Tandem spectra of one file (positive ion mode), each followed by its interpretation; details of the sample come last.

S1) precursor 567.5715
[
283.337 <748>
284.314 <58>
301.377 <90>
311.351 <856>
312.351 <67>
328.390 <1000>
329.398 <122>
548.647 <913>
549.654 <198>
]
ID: Best ion formula, uncertain: C36H73N2O2+. What was isolated is the M+2 isotope of that ion. Observed at 3617 s.

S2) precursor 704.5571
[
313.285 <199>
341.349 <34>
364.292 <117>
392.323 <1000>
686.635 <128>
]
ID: Ion formula C39H79NO7P+; adduct and structure open. A better scan would help confirm this. Observed at 3617 s.

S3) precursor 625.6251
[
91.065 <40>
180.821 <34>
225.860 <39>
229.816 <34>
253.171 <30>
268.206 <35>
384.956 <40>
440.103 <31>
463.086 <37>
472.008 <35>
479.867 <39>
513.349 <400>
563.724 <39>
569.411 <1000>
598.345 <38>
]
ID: Likely inorganic or metal-containing ion. A better scan would help confirm this. (p = 0.78). Observed at 3624 s.

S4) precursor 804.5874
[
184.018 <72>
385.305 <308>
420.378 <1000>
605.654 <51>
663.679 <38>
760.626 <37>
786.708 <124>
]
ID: Ion formula C47H83NO7P+; adduct and structure open. A better scan would help confirm this. Observed at 3632 s.

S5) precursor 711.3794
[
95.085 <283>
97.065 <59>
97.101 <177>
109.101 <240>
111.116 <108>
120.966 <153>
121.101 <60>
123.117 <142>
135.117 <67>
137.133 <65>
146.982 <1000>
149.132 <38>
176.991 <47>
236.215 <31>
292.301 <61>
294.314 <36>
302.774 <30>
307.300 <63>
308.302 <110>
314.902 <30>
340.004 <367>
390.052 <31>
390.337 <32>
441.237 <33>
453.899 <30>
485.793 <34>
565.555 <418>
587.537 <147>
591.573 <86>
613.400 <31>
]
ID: Fragments with one fitting formula: 135.117 C10H15+, 123.117 C9H15+, 121.101 C9H13+, 111.116 C8H15+, 109.101 C8H13+, 97.101 C7H13+, 97.065 C6H9O+, 95.085 C7H11+. Observed at 3658 s.

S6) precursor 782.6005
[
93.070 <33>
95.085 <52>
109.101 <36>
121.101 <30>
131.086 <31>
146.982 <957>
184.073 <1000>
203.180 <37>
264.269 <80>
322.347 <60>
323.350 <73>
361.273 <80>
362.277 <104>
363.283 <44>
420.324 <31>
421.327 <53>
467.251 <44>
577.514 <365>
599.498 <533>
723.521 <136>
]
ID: Best ion formula, uncertain: C45H85NO7P+. A better scan would help confirm this. Observed at 3665 s.

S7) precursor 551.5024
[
95.085 <1000> [C7H11+]
97.101 <247> [C7H13+]
109.101 <647> [C8H13+]
111.117 <85> [C8H15+]
123.117 <293> [C9H15+]
137.132 <126> [C10H17+]
151.148 <43> [C11H19+]
239.237 <103> [C16H31O+]
327.076 <31>
383.140 <95>
439.203 <170>
495.264 <89>
551.502 <190> [precursor]
]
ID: Ion formula C35H67O4+; adduct and structure open. Class: Glycerolipids. (p = 1.00). Observed at 3666 s.

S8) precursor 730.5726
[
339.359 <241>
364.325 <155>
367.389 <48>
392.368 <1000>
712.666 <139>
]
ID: Best ion formula, uncertain: C41H81NO7P+. A better scan would help confirm this. Observed at 3677 s.

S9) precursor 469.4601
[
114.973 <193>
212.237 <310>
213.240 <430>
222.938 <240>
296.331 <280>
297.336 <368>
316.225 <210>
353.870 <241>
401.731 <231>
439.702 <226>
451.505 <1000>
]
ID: Best ion formula, uncertain: C30H61O3+. A better scan would help confirm this. Observed at 3677 s.

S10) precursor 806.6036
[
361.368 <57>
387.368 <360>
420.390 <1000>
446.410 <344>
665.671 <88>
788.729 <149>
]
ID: Ion formula C47H85NO7P+; adduct and structure open. A better scan would help confirm this. Observed at 3686 s.

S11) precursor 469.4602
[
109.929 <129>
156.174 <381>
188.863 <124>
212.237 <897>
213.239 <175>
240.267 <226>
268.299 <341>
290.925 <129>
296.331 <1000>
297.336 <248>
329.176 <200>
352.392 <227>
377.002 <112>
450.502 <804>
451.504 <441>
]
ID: Best ion formula, uncertain: C30H61O3+. A better scan would help confirm this. Observed at 3686 s.

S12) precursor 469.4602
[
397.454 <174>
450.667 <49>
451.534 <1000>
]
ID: Best ion formula, uncertain: C30H61O3+. This ion alone may not settle the call. Much of the strong signal is not assigned to this ion. Observed at 3687 s.

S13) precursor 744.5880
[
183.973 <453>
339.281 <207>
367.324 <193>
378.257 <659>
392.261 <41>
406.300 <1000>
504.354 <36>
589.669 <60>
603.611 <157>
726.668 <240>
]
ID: Best ion formula, uncertain: C42H83NO7P+. Observed at 3690 s.

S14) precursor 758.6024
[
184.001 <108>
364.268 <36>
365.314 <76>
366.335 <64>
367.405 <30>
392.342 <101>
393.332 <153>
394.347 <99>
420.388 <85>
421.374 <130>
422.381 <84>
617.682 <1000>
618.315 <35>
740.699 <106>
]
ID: Best ion formula, uncertain: C43H85NO7P+. A better scan would help confirm this. Much of the strong signal is not assigned to this ion. Observed at 3698 s.

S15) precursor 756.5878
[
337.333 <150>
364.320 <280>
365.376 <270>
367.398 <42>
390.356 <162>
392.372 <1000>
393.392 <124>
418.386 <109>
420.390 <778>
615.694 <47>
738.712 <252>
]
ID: Ion formula C43H83NO7P+; adduct and structure open. A better scan would help confirm this. Observed at 3700 s.

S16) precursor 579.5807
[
282.279 <96> [C18H36NO+]
295.311 <274> [C19H39N2+]
296.294 <982> [C19H38NO+]
299.306 <43> [C18H39N2O+]
309.326 <263> [C20H41N2+]
310.310 <1000> [C20H40NO+]
313.321 <428> [C19H41N2O+]
324.326 <100> [C21H42NO+]
327.337 <434> [C20H43N2O+]
341.352 <41> [C21H45N2O+]
579.578 <44> [precursor]
]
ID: [M+H]+ of C37H74N2O2; probably N-[2-(heptadecanoylamino)ethyl]octadecanamide, CCCCCCCCCCCCCCCCCC(=O)NCCNC(=O)CCCCCCCCCCCCCCCC or a near isomer. Class: Fatty Acyls. (p = 0.74). Observed at 3702 s.
Chance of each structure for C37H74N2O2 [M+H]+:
  N-[2-(heptadecanoylamino)ethyl]octadecanamide, CCCCCCCCCCCCCCCCCC(=O)NCCNC(=O)CCCCCCCCCCCCCCCC, p=0.74
  other, p=0.26

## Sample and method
Source: Homo sapiens
MS platform: LTQ Orbitrap Velos
Time: 12 hours
Material: Calu-3 2B4 cells
Treatment: MERS-CoV delta4b mutant infection
Method: lipidomics, positive mode
Title: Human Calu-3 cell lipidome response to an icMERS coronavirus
